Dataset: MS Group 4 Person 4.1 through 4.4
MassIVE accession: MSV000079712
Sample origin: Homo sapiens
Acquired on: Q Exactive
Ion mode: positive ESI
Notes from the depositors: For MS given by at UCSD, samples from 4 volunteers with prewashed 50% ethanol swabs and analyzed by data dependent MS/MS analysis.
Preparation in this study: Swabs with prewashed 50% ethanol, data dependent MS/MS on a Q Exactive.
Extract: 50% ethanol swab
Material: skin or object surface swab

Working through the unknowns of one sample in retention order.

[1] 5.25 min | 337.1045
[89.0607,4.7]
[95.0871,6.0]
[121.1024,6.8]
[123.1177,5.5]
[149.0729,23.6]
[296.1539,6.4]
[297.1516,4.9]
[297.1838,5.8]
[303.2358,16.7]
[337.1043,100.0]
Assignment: Tentative composition C18H18NaO5+. A better scan would help confirm this.

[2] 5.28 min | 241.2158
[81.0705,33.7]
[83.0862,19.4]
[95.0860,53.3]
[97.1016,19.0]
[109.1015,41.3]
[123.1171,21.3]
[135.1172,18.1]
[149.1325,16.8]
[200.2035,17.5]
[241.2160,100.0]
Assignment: Main product ions: 109.1015 C8H13+, 95.0860 C7H11+, 81.0705 C6H9+. Ion C15H29O2+, likely [M+H]+ of C15H28O2; structure open.

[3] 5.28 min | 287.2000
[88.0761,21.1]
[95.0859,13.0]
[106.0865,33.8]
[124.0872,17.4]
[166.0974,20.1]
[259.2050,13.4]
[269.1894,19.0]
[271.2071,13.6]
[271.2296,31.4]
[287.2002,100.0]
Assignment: Ion formula C19H27O2+; adduct and structure open. Another ion of the same compound would help confirm this.

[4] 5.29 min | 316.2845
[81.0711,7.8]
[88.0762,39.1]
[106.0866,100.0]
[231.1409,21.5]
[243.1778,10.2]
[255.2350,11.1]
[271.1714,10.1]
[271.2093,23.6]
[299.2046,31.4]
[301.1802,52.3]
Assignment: Fragments: 106.0866 C4H12NO2+, 88.0762 C4H10NO+. Ion C18H38NO3+, likely [M+H]+ of C18H37NO3; structure open.

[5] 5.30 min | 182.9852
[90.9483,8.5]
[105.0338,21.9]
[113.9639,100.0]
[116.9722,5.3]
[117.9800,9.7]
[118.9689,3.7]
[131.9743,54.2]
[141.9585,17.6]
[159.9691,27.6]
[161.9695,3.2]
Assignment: Reads as inorganic or metal-containing ion.

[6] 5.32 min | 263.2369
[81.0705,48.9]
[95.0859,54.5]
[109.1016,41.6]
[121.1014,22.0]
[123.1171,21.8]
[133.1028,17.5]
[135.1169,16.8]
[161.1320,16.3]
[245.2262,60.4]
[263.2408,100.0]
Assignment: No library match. Candidate ion formulas, none certain: C18H31O+, score 0.97. If C18H31O+: fragments: 245.2262 C18H29+, 109.1016 C8H13+, 95.0859 C7H11+, 81.0705 C6H9+. Losses from the precursor: H2O to 245.2262.

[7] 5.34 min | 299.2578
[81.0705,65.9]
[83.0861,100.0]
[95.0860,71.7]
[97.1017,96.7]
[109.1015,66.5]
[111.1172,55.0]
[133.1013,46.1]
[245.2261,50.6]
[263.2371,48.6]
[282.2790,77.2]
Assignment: Fragment formulas: 97.1017 C7H13+, 83.0861 C6H11+. Ion C18H35O3+, likely [M+H]+ of C18H34O3; structure open.
Ranked candidates for C18H34O3 [M+H]+: FA 18:1+1O, CCCCCCCCC1OC1CCCCCCCC(=O)O: 0.30 | 10-Oxooctadecanoic acid, CCCCCCCCC(=O)CCCCCCCCC(=O)O: 0.05 | 12-Oxooctadecanoic acid, CCCCCCC(=O)CCCCCCCCCCC(=O)O: 0.04 | not listed: 0.61

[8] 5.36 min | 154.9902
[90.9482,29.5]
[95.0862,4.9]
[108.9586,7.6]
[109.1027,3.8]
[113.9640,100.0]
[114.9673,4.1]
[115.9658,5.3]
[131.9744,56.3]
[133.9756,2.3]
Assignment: Reads as inorganic or metal-containing ion.

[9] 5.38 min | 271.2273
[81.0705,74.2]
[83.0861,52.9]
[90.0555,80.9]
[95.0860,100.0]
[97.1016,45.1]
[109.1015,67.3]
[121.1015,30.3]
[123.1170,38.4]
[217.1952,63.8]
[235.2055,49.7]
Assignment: Fragments: 95.0860 C7H11+, 81.0705 C6H9+. Ion C16H31O3+, likely [M+H]+ of C16H30O3; structure open.

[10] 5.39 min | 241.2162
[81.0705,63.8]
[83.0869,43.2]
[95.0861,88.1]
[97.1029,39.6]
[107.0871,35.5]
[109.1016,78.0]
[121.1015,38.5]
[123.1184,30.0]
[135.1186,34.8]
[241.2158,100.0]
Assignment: Ion formula C15H29O2+; adduct and structure open. A better scan would help confirm this.

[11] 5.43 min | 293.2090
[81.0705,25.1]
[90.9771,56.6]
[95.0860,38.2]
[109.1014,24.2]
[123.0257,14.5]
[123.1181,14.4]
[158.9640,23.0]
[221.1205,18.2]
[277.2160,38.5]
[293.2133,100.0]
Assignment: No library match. No formula scored well. Low-mass fragments fit 109.1014 C8H13+, 95.0860 C7H11+, 81.0705 C6H9+.

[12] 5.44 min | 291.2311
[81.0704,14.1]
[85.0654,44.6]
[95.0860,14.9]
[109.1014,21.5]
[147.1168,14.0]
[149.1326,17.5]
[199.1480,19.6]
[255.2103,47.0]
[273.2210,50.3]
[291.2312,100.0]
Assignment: Peaks explained: 273.2210 C19H29O+, 149.1326 C11H17+, 109.1014 C8H13+, 85.0654 C5H9O+. Ion C19H31O2+, likely [M+H]+ of C19H30O2; structure open.
Ranked candidates for C19H30O2 [M+H]+: androst-5-en-3beta,17beta-diol, CC12CCC(O)CC1=CCC1C2CCC2(C)C(O)CCC12: 0.30 | CC12CC(=O)CC1CCC1C2CCC2(C)C1CCC2(C)O: 0.12 | CC1C(=O)CCC2C1CCC1C2CCC2(C)C(O)CCC12: 0.05 | 3-Hydroxyandrostan-16-one, CC12CCC3C(CCC4CC(O)CCC43C)C1CC(=O)C2: 0.04 | not listed: 0.49

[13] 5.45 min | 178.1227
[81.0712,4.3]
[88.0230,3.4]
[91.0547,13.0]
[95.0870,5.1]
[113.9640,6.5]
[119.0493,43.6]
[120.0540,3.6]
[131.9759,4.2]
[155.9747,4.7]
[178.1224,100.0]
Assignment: Ion formula C11H16NO+; adduct and structure open. A better scan would help confirm this.

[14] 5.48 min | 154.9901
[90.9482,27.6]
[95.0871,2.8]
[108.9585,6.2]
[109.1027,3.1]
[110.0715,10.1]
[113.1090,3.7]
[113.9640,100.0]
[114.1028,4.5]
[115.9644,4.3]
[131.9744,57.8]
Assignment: Reads as inorganic or metal-containing ion.

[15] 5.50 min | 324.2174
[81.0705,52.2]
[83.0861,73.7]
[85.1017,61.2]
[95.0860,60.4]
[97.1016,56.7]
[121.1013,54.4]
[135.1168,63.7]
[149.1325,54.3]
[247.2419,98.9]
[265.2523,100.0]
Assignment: Ion C18H30NO4+, likely [M+NH4]+ of C18H26O4; structure open. A better scan would help confirm this.

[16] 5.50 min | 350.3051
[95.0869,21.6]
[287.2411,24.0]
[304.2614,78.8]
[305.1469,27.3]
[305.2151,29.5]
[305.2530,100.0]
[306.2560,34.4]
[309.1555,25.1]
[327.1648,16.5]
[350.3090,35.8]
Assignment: Ion C22H40NO2+, likely [M+NH4]+ of C22H36O2; structure open.

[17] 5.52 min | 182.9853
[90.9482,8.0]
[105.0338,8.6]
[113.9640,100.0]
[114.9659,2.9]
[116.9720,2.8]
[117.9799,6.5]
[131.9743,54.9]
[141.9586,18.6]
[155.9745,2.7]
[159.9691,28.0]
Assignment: Reads as inorganic or metal-containing ion.

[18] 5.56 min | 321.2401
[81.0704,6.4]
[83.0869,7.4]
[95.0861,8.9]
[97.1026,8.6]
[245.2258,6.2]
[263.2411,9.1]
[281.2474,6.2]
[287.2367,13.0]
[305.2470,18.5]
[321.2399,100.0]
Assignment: Fragment formulas: 95.0861 C7H11+, 81.0704 C6H9+. Ion C18H34NaO3+, likely [M+Na]+ of C18H34O3; structure open.

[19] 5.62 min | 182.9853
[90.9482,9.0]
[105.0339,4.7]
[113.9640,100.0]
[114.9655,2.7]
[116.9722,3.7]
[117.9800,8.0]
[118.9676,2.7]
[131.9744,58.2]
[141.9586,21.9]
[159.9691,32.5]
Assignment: Reads as inorganic or metal-containing ion.

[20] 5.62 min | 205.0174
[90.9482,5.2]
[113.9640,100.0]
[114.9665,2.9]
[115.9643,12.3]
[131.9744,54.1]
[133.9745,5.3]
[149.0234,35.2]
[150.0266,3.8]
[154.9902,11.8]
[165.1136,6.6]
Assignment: Probably not a sample metabolite as such: iron adduct ion, FeC7H9N4+.

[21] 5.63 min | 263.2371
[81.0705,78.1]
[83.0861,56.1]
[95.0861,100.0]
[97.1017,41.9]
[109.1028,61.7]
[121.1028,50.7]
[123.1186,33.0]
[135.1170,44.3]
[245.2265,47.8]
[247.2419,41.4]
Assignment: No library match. No formula scored well. Losses from the precursor: H2O to 245.2265. Low-mass fragments fit 135.1170 C10H15+, 97.1017 C7H13+, 95.0861 C7H11+, 83.0861 C6H11+, 81.0705 C6H9+.

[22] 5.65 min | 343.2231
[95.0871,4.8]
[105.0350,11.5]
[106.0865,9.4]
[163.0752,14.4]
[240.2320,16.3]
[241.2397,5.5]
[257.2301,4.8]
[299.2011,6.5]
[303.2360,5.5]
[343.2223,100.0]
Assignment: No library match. No formula scored well. Low-mass fragments fit 106.0865 C4H12NO2+.

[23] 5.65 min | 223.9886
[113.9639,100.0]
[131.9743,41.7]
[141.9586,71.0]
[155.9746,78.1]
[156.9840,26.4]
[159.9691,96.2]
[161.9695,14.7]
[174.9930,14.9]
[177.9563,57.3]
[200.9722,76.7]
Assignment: Reads as inorganic or metal-containing ion.

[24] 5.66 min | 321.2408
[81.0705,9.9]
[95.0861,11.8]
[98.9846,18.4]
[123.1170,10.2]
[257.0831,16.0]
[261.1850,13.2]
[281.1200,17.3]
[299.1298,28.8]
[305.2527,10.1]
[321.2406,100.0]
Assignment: Tentative composition C18H34NaO3+. A better scan would help confirm this.

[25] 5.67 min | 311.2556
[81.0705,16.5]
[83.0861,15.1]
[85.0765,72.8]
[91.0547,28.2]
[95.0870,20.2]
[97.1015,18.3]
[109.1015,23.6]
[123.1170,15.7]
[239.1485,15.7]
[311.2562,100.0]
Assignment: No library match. No formula scored well. Low-mass fragments fit 109.1015 C8H13+, 97.1015 C7H13+, 91.0547 C7H7+, 85.0765 C4H9N2+, 83.0861 C6H11+, 81.0705 C6H9+. Often a marker: 91.0547 (benzyl or tropylium); isomers are possible.

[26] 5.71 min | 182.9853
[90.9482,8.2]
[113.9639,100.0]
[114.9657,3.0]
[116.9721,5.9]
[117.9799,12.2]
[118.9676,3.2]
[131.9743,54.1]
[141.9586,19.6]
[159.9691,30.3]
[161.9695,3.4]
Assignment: Reads as inorganic or metal-containing ion.

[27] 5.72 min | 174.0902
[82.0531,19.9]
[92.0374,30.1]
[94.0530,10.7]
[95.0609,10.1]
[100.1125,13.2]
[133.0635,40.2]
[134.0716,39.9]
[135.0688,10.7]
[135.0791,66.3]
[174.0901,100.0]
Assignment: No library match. No formula scored well. Low-mass fragments fit 134.0716 C7H8N3+.

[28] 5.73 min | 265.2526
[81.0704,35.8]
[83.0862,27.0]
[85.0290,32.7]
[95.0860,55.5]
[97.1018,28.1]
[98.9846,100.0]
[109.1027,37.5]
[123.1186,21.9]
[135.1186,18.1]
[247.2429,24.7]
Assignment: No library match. No formula scored well. Losses from the precursor: H2O to 247.2429. Low-mass fragments fit 97.1018 C7H13+, 95.0860 C7H11+, 83.0862 C6H11+, 81.0704 C6H9+.

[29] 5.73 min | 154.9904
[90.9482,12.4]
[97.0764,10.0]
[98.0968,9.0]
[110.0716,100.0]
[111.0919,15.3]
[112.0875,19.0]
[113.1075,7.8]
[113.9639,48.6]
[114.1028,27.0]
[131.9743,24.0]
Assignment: Probably not a sample metabolite as such: iron adduct ion, FeC4H7N2O+. A better scan would help confirm this.

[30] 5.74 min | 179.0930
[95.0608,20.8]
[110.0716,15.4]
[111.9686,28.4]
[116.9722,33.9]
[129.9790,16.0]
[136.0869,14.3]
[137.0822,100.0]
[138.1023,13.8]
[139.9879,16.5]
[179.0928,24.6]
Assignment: Main product ions: 137.0822 C6H9N4+, 110.0716 C5H8N3+, 95.0608 C5H7N2+. Ion C8H11N4O+, likely [M+H]+ of C8H10N4O; structure open.

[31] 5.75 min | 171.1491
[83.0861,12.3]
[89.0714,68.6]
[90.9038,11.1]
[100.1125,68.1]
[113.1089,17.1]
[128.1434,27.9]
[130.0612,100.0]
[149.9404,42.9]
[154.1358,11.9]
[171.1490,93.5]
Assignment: Tentative composition C9H19N2O+.

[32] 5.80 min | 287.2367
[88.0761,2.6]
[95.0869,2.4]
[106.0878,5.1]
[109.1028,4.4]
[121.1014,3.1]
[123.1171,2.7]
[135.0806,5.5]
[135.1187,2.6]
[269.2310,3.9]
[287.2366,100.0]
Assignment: Ion formula C20H31O+; adduct and structure open. A better scan would help confirm this.

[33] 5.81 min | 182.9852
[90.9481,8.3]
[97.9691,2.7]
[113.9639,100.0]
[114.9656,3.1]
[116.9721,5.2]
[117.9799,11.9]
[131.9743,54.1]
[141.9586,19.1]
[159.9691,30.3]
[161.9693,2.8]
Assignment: Reads as inorganic or metal-containing ion.

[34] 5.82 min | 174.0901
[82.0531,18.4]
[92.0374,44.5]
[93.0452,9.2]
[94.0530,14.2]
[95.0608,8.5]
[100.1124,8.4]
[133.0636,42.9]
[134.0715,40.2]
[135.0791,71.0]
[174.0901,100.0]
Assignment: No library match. No formula scored well. Low-mass fragments fit 134.0715 C7H8N3+.
